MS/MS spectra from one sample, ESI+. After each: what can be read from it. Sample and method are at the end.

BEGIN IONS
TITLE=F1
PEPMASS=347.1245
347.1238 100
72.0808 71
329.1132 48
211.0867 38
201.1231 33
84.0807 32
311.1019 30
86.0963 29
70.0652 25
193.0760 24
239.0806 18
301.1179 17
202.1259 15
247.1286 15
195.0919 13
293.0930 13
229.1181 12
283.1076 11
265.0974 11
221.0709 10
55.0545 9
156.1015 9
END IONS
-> C17H19N2O6+; most likely C17H18N2O6 as [M+H]+. No structure assigned. Retention time: 3.5 min.
Annotated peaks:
  55.0545 = C4H7+
  70.0652 = C4H8N+
  72.0808 = C4H10N+
  84.0807 = C5H10N+
  86.0963 = C5H12N+
  156.1015 = C8H14NO2+
  193.0760 = C13H9N2+
  195.0919 = C13H11N2+
  211.0867 = C13H11N2O+
  221.0709 = C14H9N2O+
  239.0806 = C14H11N2O2+
  265.0974 = C16H13N2O2+
  283.1076 = C16H15N2O3+
  293.0930 = C17H13N2O3+
  301.1179 = C16H17N2O4+
  311.1019 = C17H15N2O4+
  329.1132 = C17H17N2O5+
  347.1238 = precursor

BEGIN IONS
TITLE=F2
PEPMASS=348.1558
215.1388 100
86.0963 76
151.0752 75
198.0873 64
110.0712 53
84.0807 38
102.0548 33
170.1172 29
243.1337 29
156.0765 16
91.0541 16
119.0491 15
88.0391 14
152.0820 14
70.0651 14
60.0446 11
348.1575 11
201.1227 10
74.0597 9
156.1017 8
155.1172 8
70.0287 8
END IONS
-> C17H22N3O5+; most likely C17H21N3O5 as [M+H]+. No structure assigned. Retention time: 3.0 min.
Annotated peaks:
  60.0446 = C2H6NO+
  70.0287 = C3H4NO+
  70.0651 = C4H8N+
  74.0597 = C3H8NO+
  84.0807 = C5H10N+
  86.0963 = C5H12N+
  88.0391 = C3H6NO2+
  91.0541 = C7H7+
  102.0548 = C4H8NO2+
  110.0712 = C5H8N3+
  119.0491 = C8H7O+
  151.0752 = C9H11O2+
  152.0820 = C7H10N3O+
  155.1172 = C8H15N2O+
  156.0765 = C6H10N3O2+
  156.1017 = C8H14NO2+
  170.1172 = C9H16NO2+
  198.0873 = C8H12N3O3+
  201.1227 = C9H17N2O3+
  243.1337 = C11H19N2O4+
  348.1575 = precursor

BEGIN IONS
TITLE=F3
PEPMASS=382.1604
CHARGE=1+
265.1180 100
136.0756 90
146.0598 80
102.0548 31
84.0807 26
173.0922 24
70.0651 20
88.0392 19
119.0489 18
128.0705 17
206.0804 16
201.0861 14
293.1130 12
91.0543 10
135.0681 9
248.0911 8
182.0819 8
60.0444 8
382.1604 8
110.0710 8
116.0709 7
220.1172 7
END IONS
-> C17H24N3O7+; most likely C17H23N3O7 as [M+H]+. No structure assigned. Retention time: 2.2 min.
Chance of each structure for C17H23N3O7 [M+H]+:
  Tyr-Glu-Ala, CC(NC(=O)C(CCC(=O)O)NC(=O)C(N)Cc1ccc(O)cc1)C(=O)O: 0.09
  Glu-Tyr-Ala, CC(NC(=O)C(Cc1ccc(O)cc1)NC(=O)C(N)CCC(=O)O)C(=O)O: 0.07
  Ala-Glu-Tyr, CC(N)C(=O)NC(CCC(=O)O)C(=O)NC(Cc1ccc(O)cc1)C(=O)O: 0.05
  COC(=O)CC(N)C(=O)NC(Cc1ccc(O)cc1)C(=O)NC(C)C(=O)O (in silico): 0.05
  not listed: 0.74
Annotated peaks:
  60.0444 = C2H6NO+
  70.0651 = C4H8N+
  84.0807 = C5H10N+
  88.0392 = C3H6NO2+
  91.0543 = C7H7+
  102.0548 = C4H8NO2+
  110.0710 = C5H8N3+
  116.0709 = C5H10NO2+
  119.0489 = C8H7O+
  128.0705 = C6H10NO2+
  136.0756 = C8H10NO+
  146.0598 = C9H8NO+
  173.0922 = C7H13N2O3+
  182.0819 = C9H12NO3+
  201.0861 = C8H13N2O4+
  206.0804 = C11H12NO3+
  220.1172 = C9H18NO5+
  248.0911 = C13H14NO4+
  265.1180 = C13H17N2O4+
  293.1130 = C14H17N2O5+
  382.1604 = precursor

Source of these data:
Species: Mus musculus
Acquired on: Q Exactive
Strain: C57BL/6J
Method: Q Exactive
Material: feces
Title: Hyperglycemic Gut Antibiotic Resilience
Keywords: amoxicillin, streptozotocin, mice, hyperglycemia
